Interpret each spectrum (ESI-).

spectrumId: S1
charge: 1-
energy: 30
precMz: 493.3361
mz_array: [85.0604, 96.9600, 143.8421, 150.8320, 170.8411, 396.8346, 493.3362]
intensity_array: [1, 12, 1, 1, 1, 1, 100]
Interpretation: [M-H]- of C29H50O4S; a weak lead is beta-Sitosteryl sulfate, CCC(CCC(C)C1CCC2C3CC=C4CC(OS(=O)(=O)O)CCC4(C)C3CCC12C)C(C)C or something close to it. Likely class: Steroids and steroid derivatives. It comes off at 558 s.
Chance of each structure for C29H50O4S [M-H]-: beta-Sitosteryl sulfate, CCC(CCC(C)C1CCC2C3CC=C4CC(OS(=O)(=O)O)CCC4(C)C3CCC12C)C(C)C (0.30); CCC(CCC(C)C1CCC2C3=CCC4CC(OS(=O)(=O)O)CCC4(C)C3CCC21C)C(C)C (0.15); CC(C)CCCC(C)C1CCC2(C)C3CC=C4CC(OS(=O)(=O)O)CCC4(C)C3(C)CCC12C (0.10); CCC(CCC(C)C1CCC2C3C=CC4CC(OS(=O)(=O)O)CCC4(C)C3CCC12C)C(C)C (0.06); none of these (0.39)
Assigned peaks: 96.9600 = HO4S-; 493.3362 = precursor

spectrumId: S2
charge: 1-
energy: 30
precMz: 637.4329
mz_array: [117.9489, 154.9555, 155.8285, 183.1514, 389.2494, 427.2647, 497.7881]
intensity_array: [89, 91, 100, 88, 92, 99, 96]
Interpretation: Best ion formula, uncertain: C36H61O9-. A better scan would help confirm this. Some main peaks are unassigned, so the spectrum may be mixed. It comes off at 562 s.

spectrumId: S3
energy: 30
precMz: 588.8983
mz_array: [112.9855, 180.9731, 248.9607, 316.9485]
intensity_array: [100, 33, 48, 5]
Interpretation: Reads as inorganic or metal-containing ion. It comes off at 559 s.

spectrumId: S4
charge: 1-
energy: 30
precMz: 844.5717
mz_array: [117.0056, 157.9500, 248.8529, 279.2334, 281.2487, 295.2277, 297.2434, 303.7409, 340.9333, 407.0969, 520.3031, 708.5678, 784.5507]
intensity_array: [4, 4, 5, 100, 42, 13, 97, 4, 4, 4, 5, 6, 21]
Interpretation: Probably PC 36:3;O, C44H82NO9P, as [M+HCOO]-. It comes off at 562 s.
Assigned peaks: 279.2334 = C18H31O2-; 281.2487 = C18H33O2-; 295.2277 = C18H31O3-; 297.2434 = C18H33O3-; 520.3031 = C25H47NO8P-; 784.5507 = C43H79NO9P- loss of C2H4O2

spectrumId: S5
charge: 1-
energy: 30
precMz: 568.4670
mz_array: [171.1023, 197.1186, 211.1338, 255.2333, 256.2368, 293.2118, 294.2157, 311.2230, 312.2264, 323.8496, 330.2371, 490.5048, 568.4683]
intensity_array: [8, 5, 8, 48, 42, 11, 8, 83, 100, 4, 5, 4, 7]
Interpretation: Ion formula C34H63O6-; adduct and structure open. The selected precursor is its M+1 isotope peak. It comes off at 560 s.

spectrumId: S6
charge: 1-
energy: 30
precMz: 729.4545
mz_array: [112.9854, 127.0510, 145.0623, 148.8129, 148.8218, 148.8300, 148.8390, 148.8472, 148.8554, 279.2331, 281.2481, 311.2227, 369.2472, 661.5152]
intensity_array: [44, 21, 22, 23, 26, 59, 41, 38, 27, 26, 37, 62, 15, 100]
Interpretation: No formula scored well. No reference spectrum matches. It comes off at 560 s.

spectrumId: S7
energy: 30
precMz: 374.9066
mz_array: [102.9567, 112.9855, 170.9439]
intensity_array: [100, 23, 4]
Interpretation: Reads as salt cluster ion (C5H5O10ClNa5-). It comes off at 556 s.

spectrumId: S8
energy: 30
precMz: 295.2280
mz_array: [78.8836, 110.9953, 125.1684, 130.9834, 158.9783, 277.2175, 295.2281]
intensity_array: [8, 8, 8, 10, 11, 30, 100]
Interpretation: Ion formula C18H31O3-; adduct and structure open. Possibly formed in the source. It comes off at 560 s.

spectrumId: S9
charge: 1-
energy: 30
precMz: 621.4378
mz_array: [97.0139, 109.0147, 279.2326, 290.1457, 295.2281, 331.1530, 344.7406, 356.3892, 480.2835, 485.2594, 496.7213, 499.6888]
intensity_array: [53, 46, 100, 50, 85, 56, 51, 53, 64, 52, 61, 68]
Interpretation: [M+HCOO]- of C35H60O6; a weak lead is Daucosterol, CCC(CCC(C)C1CCC2C3CC=C4CC(OC5OC(CO)C(O)C(O)C5O)CCC4(C)C3CCC12C)C(C)C or something close to it. It comes off at 559 s.

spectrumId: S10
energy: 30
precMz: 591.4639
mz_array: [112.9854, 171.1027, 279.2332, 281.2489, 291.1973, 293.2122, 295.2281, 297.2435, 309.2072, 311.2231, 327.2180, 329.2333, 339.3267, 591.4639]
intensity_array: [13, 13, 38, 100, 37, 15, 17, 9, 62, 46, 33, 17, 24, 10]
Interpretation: [M-H]- of C36H64O6; a weak lead is CCCCCCCCC=CCCCCCCC(OC(=O)CCCCCCCC=CCCCCCCCC(=O)O)C(=O)O or something close to it. Likely class: Fatty Acyls. It comes off at 560 s.
Assigned peaks: 171.1027 = C9H15O3-; 279.2332 = C18H31O2-; 281.2489 = C18H33O2-; 291.1973 = C18H27O3-; 293.2122 = C18H29O3-; 295.2281 = C18H31O3-; 297.2435 = C18H33O3-; 309.2072 = C18H29O4-; 311.2231 = C18H31O4-; 327.2180 = C18H31O5-; 329.2333 = C18H33O5-; 339.3267 = C22H43O2-; 591.4639 = precursor

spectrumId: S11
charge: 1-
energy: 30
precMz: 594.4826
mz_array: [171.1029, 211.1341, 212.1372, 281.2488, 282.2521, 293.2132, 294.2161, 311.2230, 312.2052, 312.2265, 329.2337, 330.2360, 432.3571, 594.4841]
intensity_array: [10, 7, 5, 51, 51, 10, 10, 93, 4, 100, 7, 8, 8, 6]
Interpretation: Ion formula C36H65O6-; adduct and structure open. The selected precursor is its M+1 isotope peak. It comes off at 561 s.

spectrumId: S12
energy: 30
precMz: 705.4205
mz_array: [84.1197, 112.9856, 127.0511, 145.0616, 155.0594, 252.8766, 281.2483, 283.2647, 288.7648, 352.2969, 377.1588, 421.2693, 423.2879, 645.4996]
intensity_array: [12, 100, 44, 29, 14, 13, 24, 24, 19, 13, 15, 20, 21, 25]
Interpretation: Best ion formula, uncertain: C37H62NaO11-. This ion alone may not settle the call. It comes off at 558 s.
Assigned peaks: 112.9856 = C2H2NaO4-; 281.2483 = C18H33O2-; 283.2647 = C18H35O2-; 377.1588 = C18H26NaO7-; 423.2879 = C26H40NaO3-

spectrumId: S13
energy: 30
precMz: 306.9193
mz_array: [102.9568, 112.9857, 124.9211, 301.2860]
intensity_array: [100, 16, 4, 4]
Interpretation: Reads as salt cluster ion (C4O4ClF6Na2-). It comes off at 560 s.

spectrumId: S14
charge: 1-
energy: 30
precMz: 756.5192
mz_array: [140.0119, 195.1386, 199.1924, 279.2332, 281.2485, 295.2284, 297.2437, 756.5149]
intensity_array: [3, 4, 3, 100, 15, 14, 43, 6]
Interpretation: C41H75NO9P-; most likely C41H76NO9P as [M-H]-. No structure assigned. It comes off at 561 s.
Assigned peaks: 279.2332 = C18H31O2-; 281.2485 = C18H33O2-; 295.2284 = C18H31O3-; 297.2437 = C18H33O3-; 756.5149 = precursor

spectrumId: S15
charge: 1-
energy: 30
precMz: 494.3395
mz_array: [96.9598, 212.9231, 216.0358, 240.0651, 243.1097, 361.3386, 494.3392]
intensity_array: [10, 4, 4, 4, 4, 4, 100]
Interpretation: Best ion formula, uncertain: C29H49O4S-. The selected precursor is its M+1 isotope peak. It comes off at 558 s.

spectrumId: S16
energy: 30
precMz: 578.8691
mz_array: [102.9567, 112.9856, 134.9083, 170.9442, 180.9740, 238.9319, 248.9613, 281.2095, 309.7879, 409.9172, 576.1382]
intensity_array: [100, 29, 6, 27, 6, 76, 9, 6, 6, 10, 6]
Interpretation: Reads as inorganic or metal-containing ion. It comes off at 555 s.

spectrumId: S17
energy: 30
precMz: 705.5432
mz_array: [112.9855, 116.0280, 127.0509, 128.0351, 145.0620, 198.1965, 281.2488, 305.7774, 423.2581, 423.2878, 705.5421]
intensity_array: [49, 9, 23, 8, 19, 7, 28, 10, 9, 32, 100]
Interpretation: Best ion formula, uncertain: C41H73N2O7-. The spectrum may be mixed. It comes off at 556 s.
Assigned peaks: 127.0509 = C5H7N2O2-; 128.0351 = C5H6NO3-; 145.0620 = C5H9N2O3-; 281.2488 = C18H33O2-; 423.2878 = C23H39N2O5-; 705.5421 = precursor

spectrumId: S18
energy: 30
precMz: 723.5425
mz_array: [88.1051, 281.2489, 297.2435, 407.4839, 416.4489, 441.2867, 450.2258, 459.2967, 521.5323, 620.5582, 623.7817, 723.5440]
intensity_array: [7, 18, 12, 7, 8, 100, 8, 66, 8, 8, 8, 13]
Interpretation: C42H75O9-; most likely C42H76O9 as [M-H]-. No structure assigned. It comes off at 560 s.
Chance of each structure for C42H76O9 [M-H]-: CCCCCCCCC=CCCCCCCCC(=O)OCC1OC(OCCCCCCCCC=CCCCCCCCC(=O)O)C(O)C(O)C1O (in silico) (0.07); CCCCCCCCC=CCCCCCCCC(=O)OCC1OC(OC(C)CCCCCCC=CCCCCCCCC(=O)O)C(O)C(O)C1O (in silico) (0.04); none of these (0.89)
Assigned peaks: 281.2489 = C18H33O2-; 297.2435 = C18H33O3-; 441.2867 = C24H41O7-; 459.2967 = C24H43O8-; 521.5323 = C35H69O2-; 723.5440 = precursor

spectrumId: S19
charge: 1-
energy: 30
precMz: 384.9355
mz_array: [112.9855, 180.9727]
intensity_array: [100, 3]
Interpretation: Reads as salt cluster ion (C6O6F9Na2-). It comes off at 559 s.

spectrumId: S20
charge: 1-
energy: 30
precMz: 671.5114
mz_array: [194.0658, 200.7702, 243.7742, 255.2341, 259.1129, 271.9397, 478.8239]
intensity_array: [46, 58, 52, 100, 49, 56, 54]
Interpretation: Best ion formula, uncertain: C38H71O9-. A better scan would help confirm this. Some main peaks are unassigned, so the spectrum may be mixed. It comes off at 556 s.

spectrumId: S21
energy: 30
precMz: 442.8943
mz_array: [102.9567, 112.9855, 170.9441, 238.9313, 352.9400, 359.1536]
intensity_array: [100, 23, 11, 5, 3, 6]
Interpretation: Reads as inorganic or metal-containing ion. It comes off at 556 s.

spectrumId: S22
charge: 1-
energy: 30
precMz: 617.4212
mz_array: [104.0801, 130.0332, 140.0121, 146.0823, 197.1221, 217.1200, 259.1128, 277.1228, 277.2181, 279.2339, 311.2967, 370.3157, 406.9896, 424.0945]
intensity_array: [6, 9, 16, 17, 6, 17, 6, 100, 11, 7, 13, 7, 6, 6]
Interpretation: Best ion formula, uncertain: C32H61N2O7S-. It comes off at 562 s.
Chance of each structure for C31H60N2O5S [M+HCOO]-: CCCCCCCCCCCCCCCCCCCC(=O)SCCNC(=O)CCNC(=O)C(O)C(C)(C)CO (in silico) (0.14); none of these (0.86)
Assigned peaks: 130.0332 = C5H8NOS-; 140.0121 = C6H4O4-•; 146.0823 = C6H12NO3-; 217.1200 = C9H17N2O4-; 277.2181 = C18H29O2-; 279.2339 = C18H31O2-; 311.2967 = C20H39O2-; 370.3157 = C22H44NOS-

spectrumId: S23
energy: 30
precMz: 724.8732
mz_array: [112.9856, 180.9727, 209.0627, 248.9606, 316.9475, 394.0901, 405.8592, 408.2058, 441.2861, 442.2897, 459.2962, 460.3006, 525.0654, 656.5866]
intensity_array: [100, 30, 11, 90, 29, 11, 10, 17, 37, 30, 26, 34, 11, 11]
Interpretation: Reads as salt cluster ion (C11H7O18F6Na8-). It comes off at 558 s.

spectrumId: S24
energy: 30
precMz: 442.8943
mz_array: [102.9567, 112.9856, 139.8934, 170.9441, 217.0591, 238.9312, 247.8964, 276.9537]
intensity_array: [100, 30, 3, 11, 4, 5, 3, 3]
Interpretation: Reads as inorganic or metal-containing ion. It comes off at 563 s.

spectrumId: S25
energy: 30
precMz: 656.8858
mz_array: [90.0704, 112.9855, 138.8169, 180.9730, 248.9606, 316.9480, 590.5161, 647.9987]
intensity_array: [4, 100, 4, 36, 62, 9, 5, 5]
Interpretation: Reads as inorganic or metal-containing ion. It comes off at 562 s.

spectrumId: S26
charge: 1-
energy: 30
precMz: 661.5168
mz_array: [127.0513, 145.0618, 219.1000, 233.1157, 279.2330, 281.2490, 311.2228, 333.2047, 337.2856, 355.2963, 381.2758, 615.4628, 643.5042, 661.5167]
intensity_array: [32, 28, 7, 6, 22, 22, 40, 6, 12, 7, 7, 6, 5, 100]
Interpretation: Best ion formula, uncertain: C39H69N2O6-. It comes off at 561 s.
Chance of each structure for C39H70N2O6 [M-H]-: CCCCCC=CCC=CCCCCCCCC(=O)OC(CCCCCCCC)CCCCCCC(=O)NC(CCC(N)=O)C(=O)O (in silico) (0.09); CCCCCC=CCC=CCCCCCCCC(=O)OC(CCCCCCC)CCCCCCCC(=O)NC(CCC(N)=O)C(=O)O (in silico) (0.03); none of these (0.88)
Assigned peaks: 127.0513 = C5H7N2O2-; 145.0618 = C5H9N2O3-; 279.2330 = C18H31O2-; 281.2490 = C18H33O2-; 311.2228 = C18H31O4-; 333.2047 = C15H29N2O6-; 337.2856 = C20H37N2O2-; 355.2963 = C20H39N2O3-; 381.2758 = C21H37N2O4-; 615.4628 = C38H63O6- loss of CH6N2; 643.5042 = C39H67N2O5- loss of H2O; 661.5167 = precursor

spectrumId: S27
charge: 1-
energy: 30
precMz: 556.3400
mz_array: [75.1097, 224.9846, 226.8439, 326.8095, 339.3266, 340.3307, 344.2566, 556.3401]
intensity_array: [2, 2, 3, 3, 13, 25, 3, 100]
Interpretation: Ion formula C30H51O7S-; adduct and structure open. The selected precursor is its M+1 isotope peak. It comes off at 558 s.

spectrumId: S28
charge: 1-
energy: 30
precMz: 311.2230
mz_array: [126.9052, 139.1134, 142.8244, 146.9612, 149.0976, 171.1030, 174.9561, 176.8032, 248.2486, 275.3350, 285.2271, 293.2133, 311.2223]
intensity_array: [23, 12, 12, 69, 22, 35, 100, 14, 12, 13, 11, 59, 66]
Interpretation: Best ion formula, uncertain: C18H31O4-. It comes off at 563 s.

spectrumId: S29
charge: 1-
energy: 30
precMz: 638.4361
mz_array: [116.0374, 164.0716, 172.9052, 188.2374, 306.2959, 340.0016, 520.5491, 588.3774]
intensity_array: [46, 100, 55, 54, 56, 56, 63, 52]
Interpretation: Best ion formula, uncertain: C36H61O9-. The selected precursor is its M+1 isotope peak. It comes off at 555 s.

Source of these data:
Sample origin: Helicoverpa armigera
Acquired on: Thermo Fusion Tribrid Orbitrap
Study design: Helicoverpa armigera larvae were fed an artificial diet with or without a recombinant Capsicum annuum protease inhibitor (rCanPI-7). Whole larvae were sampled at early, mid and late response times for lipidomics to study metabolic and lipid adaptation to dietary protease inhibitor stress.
Method: negative mode
Medium: artificial diet
Treatment: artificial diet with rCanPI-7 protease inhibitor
Time: mid response (12-24 h)
Material: whole larvae
Study: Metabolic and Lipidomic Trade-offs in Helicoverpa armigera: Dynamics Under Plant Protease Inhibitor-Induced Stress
